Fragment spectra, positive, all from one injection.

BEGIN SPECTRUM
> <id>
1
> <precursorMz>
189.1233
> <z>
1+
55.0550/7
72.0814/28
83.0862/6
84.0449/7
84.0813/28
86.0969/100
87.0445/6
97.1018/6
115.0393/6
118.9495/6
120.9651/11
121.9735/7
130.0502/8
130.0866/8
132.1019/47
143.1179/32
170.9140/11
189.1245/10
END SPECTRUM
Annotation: Tentatively Gly-Ile, CCC(C)C(NC(=O)CN)C(=O)O or a related isomer (C8H16N2O3, [M+H]+). Class: Carboxylic acids and derivatives. Retention time: 0.7 min.
Peaks:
55.0550 C4H7+
72.0814 C4H10N+
83.0862 C6H11+
84.0449 C4H6NO+
84.0813 C5H10N+
86.0969 C5H12N+
87.0445 C4H7O2+
97.1018 C7H13+ loss of CH4N2O3
115.0393 C5H7O3+ loss of C3H10N2
130.0502 C5H8NO3+ loss of C3H9N
130.0866 C6H12NO2+ loss of C2H5NO
132.1019 C6H14NO2+ loss of C2H3NO
143.1179 C7H15N2O+ loss of CH2O2
189.1245 C8H17N2O3+ precursor
Structure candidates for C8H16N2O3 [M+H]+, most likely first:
Gly-Ile, CCC(C)C(NC(=O)CN)C(=O)O 0.53
Gly-Leu, CC(C)CC(NC(=O)CN)C(=O)O 0.06
something else 0.41

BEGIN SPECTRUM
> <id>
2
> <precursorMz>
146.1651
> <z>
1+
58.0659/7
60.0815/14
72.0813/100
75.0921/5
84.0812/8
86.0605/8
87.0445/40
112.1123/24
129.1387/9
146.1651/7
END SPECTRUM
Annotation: [M+H]+ of C7H19N3, probably spermidine, NCCCCNCCCN. Class: Organonitrogen compounds. Retention time: 0.3 min.
Peaks:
58.0659 C3H8N+ loss of C4H12N2
60.0815 C3H10N+ loss of C4H10N2
72.0813 C4H10N+ (piece *CCCCN)
75.0921 C3H11N2+ loss of C4H9N
129.1387 C7H17N2+ loss of NH3
146.1651 C7H20N3+ precursor
Structure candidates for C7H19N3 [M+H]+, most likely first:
spermidine, NCCCCNCCCN 0.89
something else 0.11

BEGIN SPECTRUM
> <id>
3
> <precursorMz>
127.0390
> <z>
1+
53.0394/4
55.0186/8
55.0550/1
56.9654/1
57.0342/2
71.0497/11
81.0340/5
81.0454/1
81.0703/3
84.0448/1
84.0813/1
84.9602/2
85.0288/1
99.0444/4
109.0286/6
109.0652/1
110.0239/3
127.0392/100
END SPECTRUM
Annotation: Losses from the precursor: H2O to 109.0286, CO to 99.0444, CH2O2 to 81.0340, C2H2O3 to 53.0394. Fragments with one fitting formula: 99.0444 C5H7O2+, 85.0288 C4H5O2+, 81.0454 C4H5N2+, 81.0340 C5H5O+, 71.0497 C4H7O+, 57.0342 C3H5O+, 55.0550 C4H7+, 55.0186 C3H3O+, 53.0394 C4H5+. Retention time: 1.3 min.

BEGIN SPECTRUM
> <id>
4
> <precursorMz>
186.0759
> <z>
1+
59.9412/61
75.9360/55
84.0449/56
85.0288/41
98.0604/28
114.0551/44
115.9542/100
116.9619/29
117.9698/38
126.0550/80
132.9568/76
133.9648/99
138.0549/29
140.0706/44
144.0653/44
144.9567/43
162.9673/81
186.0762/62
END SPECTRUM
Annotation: The ion is C8H12NO4+. Much of the strong signal is not assigned to this ion. Retention time: 0.6 min.

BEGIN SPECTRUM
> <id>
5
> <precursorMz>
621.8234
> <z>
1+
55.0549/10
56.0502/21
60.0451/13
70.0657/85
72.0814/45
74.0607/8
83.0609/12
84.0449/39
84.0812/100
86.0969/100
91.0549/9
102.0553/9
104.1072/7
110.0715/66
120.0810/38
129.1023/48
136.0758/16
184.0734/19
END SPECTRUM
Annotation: Fragments with one fitting formula: 120.0810 C8H10N+, 110.0715 C5H8N3+, 104.1072 C5H14NO+, 102.0553 C4H8NO2+, 91.0549 C7H7+, 86.0969 C5H12N+, 84.0812 C5H10N+, 84.0449 C4H6NO+, 83.0609 C4H7N2+, 74.0607 C3H8NO+, 72.0814 C4H10N+, 70.0657 C4H8N+, 60.0451 C2H6NO+, 56.0502 C3H6N+, 55.0549 C4H7+. Commonly read as 120.0810 (phenylalanine immonium), 110.0715 (histidine immonium), 84.0812 (lysine or pipecolate immonium), though other structures fit. Retention time: 2.5 min.

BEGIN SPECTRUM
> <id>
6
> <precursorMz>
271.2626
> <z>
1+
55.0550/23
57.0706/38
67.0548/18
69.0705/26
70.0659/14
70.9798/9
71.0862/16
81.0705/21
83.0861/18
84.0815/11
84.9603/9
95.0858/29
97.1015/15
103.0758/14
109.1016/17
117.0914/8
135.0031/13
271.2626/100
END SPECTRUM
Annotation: Fragments with one fitting formula: 117.0914 C6H13O2+, 103.0758 C5H11O2+, 97.1015 C7H13+, 83.0861 C6H11+, 71.0862 C5H11+, 70.0659 C4H8N+, 69.0705 C5H9+, 67.0548 C5H7+, 57.0706 C4H9+, 55.0550 C4H7+. Commonly read as 70.0659 (proline immonium), though other structures fit. Retention time: 1.9 min.

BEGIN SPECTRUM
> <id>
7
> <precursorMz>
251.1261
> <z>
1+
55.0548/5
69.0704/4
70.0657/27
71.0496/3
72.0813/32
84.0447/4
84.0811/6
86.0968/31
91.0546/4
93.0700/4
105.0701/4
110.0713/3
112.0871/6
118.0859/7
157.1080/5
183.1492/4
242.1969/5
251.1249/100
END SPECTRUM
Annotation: Tentative formulas, best first: C9H20ClN4O2+ (92% of fragment height). Losses from the precursor: C6H10O4 to 105.0701. Fragments with one fitting formula: 157.1080 C6H13N4O+, 118.0859 C5H12NO2+, 112.0871 C5H10N3+, 110.0713 C5H8N3+, 105.0701 C8H9+, 93.0700 C7H9+, 86.0968 C5H12N+, 84.0811 C5H10N+, 84.0447 C4H6NO+, 72.0813 C4H10N+, 71.0496 C4H7O+, 70.0657 C4H8N+, 69.0704 C5H9+, 55.0548 C4H7+. Commonly read as 86.0968 (leucine or isoleucine immonium), 84.0811 (lysine or pipecolate immonium), 70.0657 (proline immonium), though other structures fit. Retention time: 2.3 min.

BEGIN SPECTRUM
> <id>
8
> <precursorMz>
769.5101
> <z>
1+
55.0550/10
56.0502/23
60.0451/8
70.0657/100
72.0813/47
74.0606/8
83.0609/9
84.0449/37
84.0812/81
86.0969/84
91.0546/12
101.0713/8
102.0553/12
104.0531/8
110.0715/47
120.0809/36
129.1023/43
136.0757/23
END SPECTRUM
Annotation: Fragments with one fitting formula: 120.0809 C8H10N+, 110.0715 C5H8N3+, 102.0553 C4H8NO2+, 101.0713 C4H9N2O+, 91.0546 C7H7+, 86.0969 C5H12N+, 84.0812 C5H10N+, 84.0449 C4H6NO+, 83.0609 C4H7N2+, 74.0606 C3H8NO+, 72.0813 C4H10N+, 70.0657 C4H8N+, 60.0451 C2H6NO+, 56.0502 C3H6N+, 55.0550 C4H7+. Commonly read as 120.0809 (phenylalanine immonium), 110.0715 (histidine immonium), 86.0969 (leucine or isoleucine immonium), though other structures fit. Retention time: 2.6 min.

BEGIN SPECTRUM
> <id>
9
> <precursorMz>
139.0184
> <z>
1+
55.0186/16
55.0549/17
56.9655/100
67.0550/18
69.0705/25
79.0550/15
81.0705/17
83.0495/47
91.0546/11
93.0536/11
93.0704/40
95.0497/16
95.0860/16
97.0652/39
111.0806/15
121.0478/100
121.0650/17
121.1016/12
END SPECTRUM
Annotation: Probably not a sample metabolite as such: calcium adduct ion, CaC4H7N2O+. A better scan would help confirm this. Retention time: 2.3 min.

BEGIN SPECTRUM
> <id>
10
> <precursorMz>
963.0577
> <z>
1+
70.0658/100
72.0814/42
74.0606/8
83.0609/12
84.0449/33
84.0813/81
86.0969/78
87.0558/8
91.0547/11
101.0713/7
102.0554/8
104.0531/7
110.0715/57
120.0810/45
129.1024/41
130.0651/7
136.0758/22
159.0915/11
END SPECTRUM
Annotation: Fragments with one fitting formula: 159.0915 C10H11N2+, 130.0651 C9H8N+, 120.0810 C8H10N+, 102.0554 C4H8NO2+, 101.0713 C4H9N2O+, 91.0547 C7H7+, 87.0558 C3H7N2O+, 86.0969 C5H12N+, 84.0813 C5H10N+, 84.0449 C4H6NO+, 83.0609 C4H7N2+, 74.0606 C3H8NO+, 72.0814 C4H10N+, 70.0658 C4H8N+. Commonly read as 120.0810 (phenylalanine immonium), 86.0969 (leucine or isoleucine immonium), 84.0813 (lysine or pipecolate immonium), though other structures fit. Retention time: 2.6 min.

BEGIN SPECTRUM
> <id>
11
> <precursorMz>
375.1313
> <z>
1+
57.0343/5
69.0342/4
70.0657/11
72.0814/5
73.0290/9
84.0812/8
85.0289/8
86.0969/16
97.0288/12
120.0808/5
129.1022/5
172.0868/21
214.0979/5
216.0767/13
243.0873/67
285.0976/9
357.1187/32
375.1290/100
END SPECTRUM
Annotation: Ion C17H19N4O6+, likely [M+H]+ of C17H18N4O6; structure open. Class: Pteridines and derivatives. Retention time: 2.3 min.
Peaks:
57.0343 C3H5O+
69.0342 C4H5O+
70.0657 C4H8N+
72.0814 C4H10N+
73.0290 C3H5O2+
84.0812 C5H10N+
85.0289 C4H5O2+
86.0969 C5H12N+
97.0288 C5H5O2+
120.0808 C8H10N+
129.1022 C6H13N2O+
172.0868 C10H10N3+
214.0979 C12H12N3O+
216.0767 C11H10N3O2+
285.0976 C14H13N4O3+ loss of C3H6O3
357.1187 C17H17N4O5+ loss of H2O
375.1290 C17H19N4O6+ precursor
Structure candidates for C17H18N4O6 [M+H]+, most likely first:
Vitamin B2 aldehyde, Cc1cc2nc3c(=O)[nH]c(=O)nc-3n(CC(O)C(O)C(O)C=O)c2cc1C 0.30
Cc1cc2nc3c(=O)[nH]c(=O)nc-3n(CC3OC(O)C(O)C3O)c2cc1C 0.14
something else 0.56

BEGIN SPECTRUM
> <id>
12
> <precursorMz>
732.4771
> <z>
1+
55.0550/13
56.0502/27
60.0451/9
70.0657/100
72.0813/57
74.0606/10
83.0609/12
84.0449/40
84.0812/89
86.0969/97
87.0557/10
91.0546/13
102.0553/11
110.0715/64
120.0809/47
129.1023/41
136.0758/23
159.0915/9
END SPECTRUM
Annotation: Tentative formulas, best first: C40H66N3O9+ (94% of fragment height). Fragments with one fitting formula: 159.0915 C10H11N2+, 120.0809 C8H10N+, 110.0715 C5H8N3+, 102.0553 C4H8NO2+, 91.0546 C7H7+, 87.0557 C3H7N2O+, 86.0969 C5H12N+, 84.0812 C5H10N+, 84.0449 C4H6NO+, 83.0609 C4H7N2+, 74.0606 C3H8NO+, 72.0813 C4H10N+, 70.0657 C4H8N+, 60.0451 C2H6NO+, 56.0502 C3H6N+, 55.0550 C4H7+. Commonly read as 120.0809 (phenylalanine immonium), 110.0715 (histidine immonium), 86.0969 (leucine or isoleucine immonium), though other structures fit. Retention time: 2.5 min.

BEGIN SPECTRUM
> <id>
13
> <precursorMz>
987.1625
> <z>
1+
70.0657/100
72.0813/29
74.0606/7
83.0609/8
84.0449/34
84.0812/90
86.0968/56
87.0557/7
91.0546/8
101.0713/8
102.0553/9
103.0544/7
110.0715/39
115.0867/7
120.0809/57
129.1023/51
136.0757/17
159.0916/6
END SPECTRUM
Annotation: Fragments with one fitting formula: 159.0916 C10H11N2+, 120.0809 C8H10N+, 115.0867 C5H11N2O+, 110.0715 C5H8N3+, 103.0544 C8H7+, 102.0553 C4H8NO2+, 101.0713 C4H9N2O+, 91.0546 C7H7+, 87.0557 C3H7N2O+, 86.0968 C5H12N+, 84.0812 C5H10N+, 84.0449 C4H6NO+, 83.0609 C4H7N2+, 74.0606 C3H8NO+, 72.0813 C4H10N+, 70.0657 C4H8N+. Commonly read as 120.0809 (phenylalanine immonium), 110.0715 (histidine immonium), 86.0968 (leucine or isoleucine immonium), though other structures fit. Retention time: 2.4 min.

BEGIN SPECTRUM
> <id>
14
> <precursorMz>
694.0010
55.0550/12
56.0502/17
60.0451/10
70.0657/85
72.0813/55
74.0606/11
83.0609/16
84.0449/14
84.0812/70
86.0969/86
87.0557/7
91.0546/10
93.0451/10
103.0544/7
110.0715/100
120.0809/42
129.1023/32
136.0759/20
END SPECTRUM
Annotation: Fragments with one fitting formula: 120.0809 C8H10N+, 110.0715 C5H8N3+, 103.0544 C8H7+, 93.0451 C5H5N2+, 91.0546 C7H7+, 87.0557 C3H7N2O+, 86.0969 C5H12N+, 84.0812 C5H10N+, 84.0449 C4H6NO+, 83.0609 C4H7N2+, 74.0606 C3H8NO+, 72.0813 C4H10N+, 70.0657 C4H8N+, 60.0451 C2H6NO+, 56.0502 C3H6N+, 55.0550 C4H7+. Commonly read as 120.0809 (phenylalanine immonium), 110.0715 (histidine immonium), 86.0969 (leucine or isoleucine immonium), though other structures fit. Retention time: 2.5 min.

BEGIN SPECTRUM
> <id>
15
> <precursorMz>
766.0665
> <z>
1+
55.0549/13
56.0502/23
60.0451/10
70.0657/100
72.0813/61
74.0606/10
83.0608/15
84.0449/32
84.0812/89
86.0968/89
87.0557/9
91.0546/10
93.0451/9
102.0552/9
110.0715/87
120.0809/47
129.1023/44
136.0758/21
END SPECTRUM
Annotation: Fragments with one fitting formula: 120.0809 C8H10N+, 110.0715 C5H8N3+, 102.0552 C4H8NO2+, 93.0451 C5H5N2+, 91.0546 C7H7+, 87.0557 C3H7N2O+, 86.0968 C5H12N+, 84.0812 C5H10N+, 84.0449 C4H6NO+, 83.0608 C4H7N2+, 74.0606 C3H8NO+, 72.0813 C4H10N+, 70.0657 C4H8N+, 60.0451 C2H6NO+, 56.0502 C3H6N+, 55.0549 C4H7+. Commonly read as 120.0809 (phenylalanine immonium), 110.0715 (histidine immonium), 86.0968 (leucine or isoleucine immonium), though other structures fit. Retention time: 2.5 min.

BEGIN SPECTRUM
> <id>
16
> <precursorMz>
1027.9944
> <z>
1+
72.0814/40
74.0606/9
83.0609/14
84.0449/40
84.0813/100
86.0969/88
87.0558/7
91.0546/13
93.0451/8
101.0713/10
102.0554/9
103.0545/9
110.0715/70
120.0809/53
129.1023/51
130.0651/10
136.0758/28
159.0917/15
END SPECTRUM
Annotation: Fragments with one fitting formula: 159.0917 C10H11N2+, 130.0651 C9H8N+, 120.0809 C8H10N+, 110.0715 C5H8N3+, 103.0545 C8H7+, 102.0554 C4H8NO2+, 101.0713 C4H9N2O+, 93.0451 C5H5N2+, 91.0546 C7H7+, 87.0558 C3H7N2O+, 86.0969 C5H12N+, 84.0813 C5H10N+, 84.0449 C4H6NO+, 83.0609 C4H7N2+, 74.0606 C3H8NO+, 72.0814 C4H10N+. Commonly read as 120.0809 (phenylalanine immonium), 110.0715 (histidine immonium), 86.0969 (leucine or isoleucine immonium), though other structures fit. Retention time: 2.5 min.

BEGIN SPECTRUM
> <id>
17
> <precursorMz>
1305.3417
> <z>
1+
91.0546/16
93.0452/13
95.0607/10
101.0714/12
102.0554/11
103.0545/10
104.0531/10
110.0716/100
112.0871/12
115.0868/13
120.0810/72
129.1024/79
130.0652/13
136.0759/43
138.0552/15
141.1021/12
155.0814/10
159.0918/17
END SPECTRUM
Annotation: Tentatively devancoaminyl vancomycin, CNC(CC(C)C)C(=O)NC1C(=O)NC(CC(N)=O)C(=O)NC2C(=O)NC3C(=O)NC(C(=O)NC(C(=O)O)c4cc(O)cc(O)c4-c4cc3ccc4O)C(O)c3ccc(c(Cl)c3)Oc3cc2cc(c3OC2OC(CO)C(O)C(O)C2O)Oc2ccc(cc2Cl)C1O or a related isomer (C59H62Cl2N8O22, [M+H]+). Retention time: 2.5 min.
Peaks:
91.0546 C7H7+
93.0452 C5H5N2+
95.0607 C5H7N2+
101.0714 C4H9N2O+
102.0554 C4H8NO2+
103.0545 C8H7+
110.0716 C5H8N3+
112.0871 C5H10N3+
115.0868 C5H11N2O+
120.0810 C8H10N+
129.1024 C6H13N2O+
130.0652 C9H8N+
136.0759 C8H10NO+
141.1021 C7H13N2O+
159.0918 C10H11N2+

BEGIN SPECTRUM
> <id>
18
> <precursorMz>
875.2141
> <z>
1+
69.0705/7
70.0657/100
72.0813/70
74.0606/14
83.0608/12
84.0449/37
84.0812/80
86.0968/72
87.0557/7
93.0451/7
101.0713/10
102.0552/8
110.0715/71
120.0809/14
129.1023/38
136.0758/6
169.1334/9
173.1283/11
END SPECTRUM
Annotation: Fragments with one fitting formula: 120.0809 C8H10N+, 110.0715 C5H8N3+, 102.0552 C4H8NO2+, 101.0713 C4H9N2O+, 93.0451 C5H5N2+, 87.0557 C3H7N2O+, 86.0968 C5H12N+, 84.0812 C5H10N+, 84.0449 C4H6NO+, 83.0608 C4H7N2+, 74.0606 C3H8NO+, 72.0813 C4H10N+, 70.0657 C4H8N+, 69.0705 C5H9+. Commonly read as 110.0715 (histidine immonium), 86.0968 (leucine or isoleucine immonium), 84.0812 (lysine or pipecolate immonium), though other structures fit. Retention time: 2.4 min.

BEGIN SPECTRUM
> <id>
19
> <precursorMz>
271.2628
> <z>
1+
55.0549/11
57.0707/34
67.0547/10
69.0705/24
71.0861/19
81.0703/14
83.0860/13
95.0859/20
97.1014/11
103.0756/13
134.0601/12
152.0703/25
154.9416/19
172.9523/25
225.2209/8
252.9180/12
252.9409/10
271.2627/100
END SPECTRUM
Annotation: Fragments with one fitting formula: 97.1014 C7H13+, 83.0860 C6H11+, 71.0861 C5H11+, 69.0705 C5H9+, 67.0547 C5H7+, 57.0707 C4H9+, 55.0549 C4H7+. Retention time: 0.9 min.

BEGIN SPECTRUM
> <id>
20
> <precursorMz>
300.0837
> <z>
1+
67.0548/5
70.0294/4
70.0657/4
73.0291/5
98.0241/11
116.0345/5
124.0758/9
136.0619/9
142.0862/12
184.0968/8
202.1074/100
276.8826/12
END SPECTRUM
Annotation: [M+H]+ of C9H18NO8P, probably Phosphopantothenic acid, CC(C)(COP(=O)(O)O)C(O)C(=O)NCCC(=O)O. Class: Carboxylic acids and derivatives. Retention time: 0.8 min.
Peaks:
67.0548 C5H7+
70.0294 C3H4NO+
70.0657 C4H8N+
73.0291 C3H5O2+
98.0241 C4H4NO2+
116.0345 C4H6NO3+ (piece *C(=O)NCCC(=O)O)
124.0758 C7H10NO+
142.0862 C7H12NO2+
202.1074 C9H16NO4+ (piece *CC(C)(C)C(O)C(=O)NCCC(=O)O)
Structure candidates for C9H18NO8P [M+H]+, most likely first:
Phosphopantothenic acid, CC(C)(COP(=O)(O)O)C(O)C(=O)NCCC(=O)O 0.80
something else 0.20

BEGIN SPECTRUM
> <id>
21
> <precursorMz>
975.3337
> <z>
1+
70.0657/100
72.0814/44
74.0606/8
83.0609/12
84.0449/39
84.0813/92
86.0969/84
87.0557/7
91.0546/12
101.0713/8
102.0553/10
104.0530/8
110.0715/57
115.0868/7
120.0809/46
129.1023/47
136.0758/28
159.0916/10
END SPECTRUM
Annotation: Fragments with one fitting formula: 159.0916 C10H11N2+, 120.0809 C8H10N+, 115.0868 C5H11N2O+, 110.0715 C5H8N3+, 102.0553 C4H8NO2+, 101.0713 C4H9N2O+, 91.0546 C7H7+, 87.0557 C3H7N2O+, 86.0969 C5H12N+, 84.0813 C5H10N+, 84.0449 C4H6NO+, 83.0609 C4H7N2+, 74.0606 C3H8NO+, 72.0814 C4H10N+, 70.0657 C4H8N+. Commonly read as 120.0809 (phenylalanine immonium), 110.0715 (histidine immonium), 84.0813 (lysine or pipecolate immonium), though other structures fit. Retention time: 2.6 min.

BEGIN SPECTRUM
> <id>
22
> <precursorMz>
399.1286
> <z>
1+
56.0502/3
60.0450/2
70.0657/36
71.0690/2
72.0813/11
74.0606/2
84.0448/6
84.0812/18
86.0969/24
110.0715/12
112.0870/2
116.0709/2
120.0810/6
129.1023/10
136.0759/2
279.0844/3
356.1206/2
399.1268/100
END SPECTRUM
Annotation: [M+Na]+ of C17H20N4O6, probably Riboflavin, Cc1cc2nc3c(=O)[nH]c(=O)nc-3n(CC(O)C(O)C(O)CO)c2cc1C. Class: Pteridines and derivatives. Retention time: 2.2 min.
Peaks:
56.0502 C3H6N+
60.0450 C2H6NO+
70.0657 C4H8N+
72.0813 C4H10N+
74.0606 C3H8NO+
84.0448 C4H6NO+
84.0812 C5H10N+
86.0969 C5H12N+
110.0715 C5H8N3+
112.0870 C5H10N3+
116.0709 C5H10NO2+
120.0810 C8H10N+
129.1023 C6H13N2O+
136.0759 C8H10NO+
356.1206 C16H19N3NaO5+ loss of HNCO
399.1268 C17H20N4NaO6+ precursor
Structure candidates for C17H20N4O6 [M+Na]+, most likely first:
Riboflavin, Cc1cc2nc3c(=O)[nH]c(=O)nc-3n(CC(O)C(O)C(O)CO)c2cc1C 0.80
something else 0.20

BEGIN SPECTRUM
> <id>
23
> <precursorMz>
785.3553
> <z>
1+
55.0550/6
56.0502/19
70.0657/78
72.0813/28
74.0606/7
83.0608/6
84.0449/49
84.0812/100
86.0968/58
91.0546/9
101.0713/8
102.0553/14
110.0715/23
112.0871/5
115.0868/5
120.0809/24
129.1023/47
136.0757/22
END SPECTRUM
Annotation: Fragments with one fitting formula: 120.0809 C8H10N+, 115.0868 C5H11N2O+, 110.0715 C5H8N3+, 102.0553 C4H8NO2+, 101.0713 C4H9N2O+, 91.0546 C7H7+, 86.0968 C5H12N+, 84.0812 C5H10N+, 84.0449 C4H6NO+, 83.0608 C4H7N2+, 74.0606 C3H8NO+, 72.0813 C4H10N+, 70.0657 C4H8N+, 56.0502 C3H6N+, 55.0550 C4H7+. Commonly read as 120.0809 (phenylalanine immonium), 110.0715 (histidine immonium), 86.0968 (leucine or isoleucine immonium), though other structures fit. Retention time: 2.4 min.

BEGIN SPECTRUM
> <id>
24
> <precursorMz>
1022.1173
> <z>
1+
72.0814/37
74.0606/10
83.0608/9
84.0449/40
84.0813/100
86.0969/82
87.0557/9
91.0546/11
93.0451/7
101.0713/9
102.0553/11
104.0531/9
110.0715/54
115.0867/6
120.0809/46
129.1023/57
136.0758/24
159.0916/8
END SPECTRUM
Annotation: Fragments with one fitting formula: 159.0916 C10H11N2+, 120.0809 C8H10N+, 115.0867 C5H11N2O+, 110.0715 C5H8N3+, 102.0553 C4H8NO2+, 101.0713 C4H9N2O+, 93.0451 C5H5N2+, 91.0546 C7H7+, 87.0557 C3H7N2O+, 86.0969 C5H12N+, 84.0813 C5H10N+, 84.0449 C4H6NO+, 83.0608 C4H7N2+, 74.0606 C3H8NO+, 72.0814 C4H10N+. Commonly read as 120.0809 (phenylalanine immonium), 110.0715 (histidine immonium), 86.0969 (leucine or isoleucine immonium), though other structures fit. Retention time: 2.5 min.

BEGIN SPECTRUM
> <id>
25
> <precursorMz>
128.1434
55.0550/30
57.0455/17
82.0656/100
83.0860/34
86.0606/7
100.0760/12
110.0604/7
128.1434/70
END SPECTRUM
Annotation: Ion formula probably C8H18N+. This spectrum alone may not be enough to confirm it. Retention time: 0.9 min.

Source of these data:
Organism: Golden Syrian hamster
Mass spectrometer: Q Exactive Plus
Study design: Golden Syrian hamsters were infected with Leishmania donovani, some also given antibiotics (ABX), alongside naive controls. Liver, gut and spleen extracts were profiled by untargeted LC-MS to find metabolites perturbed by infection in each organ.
Health: infected with Leishmania donovani
Treatment: antibiotics
Material: liver
Method: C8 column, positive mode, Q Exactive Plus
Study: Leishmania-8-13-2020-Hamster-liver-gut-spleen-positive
